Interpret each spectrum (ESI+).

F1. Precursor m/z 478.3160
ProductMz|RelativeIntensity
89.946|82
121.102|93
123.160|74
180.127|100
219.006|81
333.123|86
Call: Composition C27H44NO6+; not identified further. This scan alone may not settle the call. Some main peaks are unassigned, so the spectrum may be mixed.

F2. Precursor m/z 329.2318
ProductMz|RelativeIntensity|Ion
55.054|16|C4H7+
57.034|5|C3H5O+
67.054|49|C5H7+
69.070|100|C5H9+
73.065|8|C4H9O+
79.054|55|C6H7+
81.070|64|C6H9+
91.054|29|C7H7+
93.070|67|C7H9+
95.086|51|C7H11+
97.065|18|C6H9O+
105.070|33|C8H9+
107.085|30|C8H11+
109.101|6|C8H13+
117.070|5|C9H9+
119.085|35|C9H11+
121.101|20|C9H13+
131.085|19|C10H11+ loss of C8H22O5
132.080|4|
133.101|24|C10H13+ loss of C8H20O5
135.117|45|C10H15+ loss of C8H18O5
143.070|17|C7H11O3+ loss of C11H22O2
145.101|19|C11H13+ loss of C7H20O5
159.118|6|C12H15+ loss of C6H18O5
Call: Likely formula C18H32O5 ([M+H]+, ion C18H33O5+). Confidence 0.77.

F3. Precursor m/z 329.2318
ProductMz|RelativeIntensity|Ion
67.054|36|C5H7+
69.070|76|C5H9+
79.054|33|C6H7+
81.070|58|C6H9+
81.075|7|
83.086|9|C6H11+
91.054|13|C7H7+
93.070|66|C7H9+
95.049|7|C6H7O+
95.086|74|C7H11+
97.064|23|C6H9O+
99.081|13|C6H11O+
105.070|35|C8H9+
107.086|40|C8H11+
119.086|32|C9H11+
121.101|45|C9H13+
125.060|28|C7H9O2+
125.920|6|
128.102|7|
133.101|39|C10H13+ loss of C8H20O5
135.117|100|C10H15+ loss of C8H18O5
141.819|7|
143.070|47|C7H11O3+ loss of C11H22O2
145.102|27|C11H13+ loss of C7H20O5
146.070|7|
147.117|15|C11H15+ loss of C7H18O5
149.096|8|C10H13O+ loss of C8H20O4
149.133|7|C11H17+ loss of C7H16O5
159.116|12|C12H15+ loss of C6H18O5
163.112|11|C11H15O+ loss of C7H18O4
173.132|20|C13H17+ loss of C5H16O5
257.192|9|
275.201|9|C18H27O2+ loss of 3 H2O
304.258|8|
Call: Likely formula C18H32O5 ([M+H]+, ion C18H33O5+). Confidence 0.76.

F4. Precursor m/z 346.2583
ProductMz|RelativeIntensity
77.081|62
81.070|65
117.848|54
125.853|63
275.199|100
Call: Composition C18H36NO5+; not identified further. This scan alone may not settle the call. Some main peaks are unassigned, so the spectrum may be mixed.

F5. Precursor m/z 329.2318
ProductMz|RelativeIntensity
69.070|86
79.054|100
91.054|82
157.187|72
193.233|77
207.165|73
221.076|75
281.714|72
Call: Composition C18H33O5+; not identified further. This scan alone may not settle the call. Some main peaks are unassigned, so the spectrum may be mixed.

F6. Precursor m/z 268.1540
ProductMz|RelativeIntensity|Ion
64.916|2|
64.920|2|
81.070|8|C6H9+ loss of C8H13NO4
86.060|30|C4H8NO+ loss of C10H14O3
109.065|26|C7H9O+ loss of C7H13NO3
109.101|9|C8H13+ loss of C6H9NO4
109.939|2|
112.075|2|
121.101|4|
123.118|2|
164.143|4|
166.158|2|
168.139|3|
176.143|4|
192.138|18|C12H18NO+ loss of C2H4O3
194.154|9|C12H20NO+ loss of C2H2O3
204.138|33|C13H18NO+ loss of CH2O2 + H2O
221.076|3|
222.149|100|C13H20NO2+ loss of CH2O2
250.144|22|C14H20NO3+ loss of H2O
Call: Likely formula C14H21NO4 ([M+H]+, ion C14H22NO4+). Confidence 0.75.

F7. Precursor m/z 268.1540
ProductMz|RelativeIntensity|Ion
86.060|12|C4H8NO+ loss of C10H14O3
109.065|6|C7H9O+ loss of C7H13NO3
109.101|3|
121.101|3|
123.117|2|
204.138|5|C13H18NO+ loss of CH2O2 + H2O
222.149|100|C13H20NO2+ loss of CH2O2
232.133|7|C14H18NO2+ loss of 2 H2O
250.143|24|C14H20NO3+ loss of H2O
268.154|17|C14H22NO4+ (precursor)
Call: Likely formula C14H21NO4 ([M+H]+, ion C14H22NO4+). Confidence 0.77.

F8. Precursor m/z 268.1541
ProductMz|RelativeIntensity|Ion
58.065|2|
81.070|9|C6H9+ loss of C8H13NO4
86.060|58|C4H8NO+ loss of C10H14O3
93.070|2|
109.065|29|C7H9O+ loss of C7H13NO3
109.101|10|C8H13+ loss of C6H9NO4
121.101|12|C9H13+ loss of C5H9NO4
123.117|8|C9H15+ loss of C5H7NO4
149.096|3|
176.143|4|
194.154|3|
204.138|14|C13H18NO+ loss of CH2O2 + H2O
206.154|2|
222.149|100|C13H20NO2+ loss of CH2O2
232.133|5|C14H18NO2+ loss of 2 H2O
250.144|14|C14H20NO3+ loss of H2O
268.154|4|C14H22NO4+ (precursor)
Call: Likely formula C14H21NO4 ([M+H]+, ion C14H22NO4+). Confidence 0.77.
